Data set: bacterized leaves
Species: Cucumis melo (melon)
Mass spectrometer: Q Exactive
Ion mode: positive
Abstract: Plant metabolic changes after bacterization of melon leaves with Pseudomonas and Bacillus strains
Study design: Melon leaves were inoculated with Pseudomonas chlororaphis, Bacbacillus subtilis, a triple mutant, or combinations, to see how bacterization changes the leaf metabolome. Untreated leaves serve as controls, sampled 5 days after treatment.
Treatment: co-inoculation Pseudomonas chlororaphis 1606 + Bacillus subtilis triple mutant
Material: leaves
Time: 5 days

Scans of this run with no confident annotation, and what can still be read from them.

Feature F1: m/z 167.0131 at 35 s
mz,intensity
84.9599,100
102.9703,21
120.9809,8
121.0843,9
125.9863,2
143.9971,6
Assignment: Likely inorganic or metal-containing ion. (p = 0.80)

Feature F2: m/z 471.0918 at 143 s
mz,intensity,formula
98.9355,4,
137.1702,4,
248.7330,4,
381.0580,7,C18H14NaO8+
400.3341,5,
453.0811,78,C21H18NaO10+
471.0897,100,C21H20NaO11+ (precursor)
Assignment: Ion formula probably C21H20NaO11+. This scan alone may not settle the call. (p = 0.81)

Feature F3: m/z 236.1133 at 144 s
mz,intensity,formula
81.9879,3,
91.9994,3,
97.0651,7,C6H9O+
99.1159,3,
113.0598,96,C6H9O2+
115.0757,30,C6H11O2+
159.0655,100,C7H11O4+
197.9910,3,
Assignment: Ion C9H18NO6+, likely [M+NH4]+ of C9H14O6; structure open. (p = 0.86).
Structure candidates for C9H14O6 [M+NH4]+, most likely first: triacetin, CC(=O)OCC(COC(C)=O)OC(C)=O: 0.22 | none of these: 0.78

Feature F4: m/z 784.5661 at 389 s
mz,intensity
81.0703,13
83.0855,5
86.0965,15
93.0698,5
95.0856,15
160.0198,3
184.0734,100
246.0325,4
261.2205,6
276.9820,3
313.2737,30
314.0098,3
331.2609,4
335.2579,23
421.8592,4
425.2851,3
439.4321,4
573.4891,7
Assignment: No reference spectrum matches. No confident formula. Fragments with one fitting formula: 95.0856 C7H11+, 86.0965 C5H12N+, 81.0703 C6H9+.
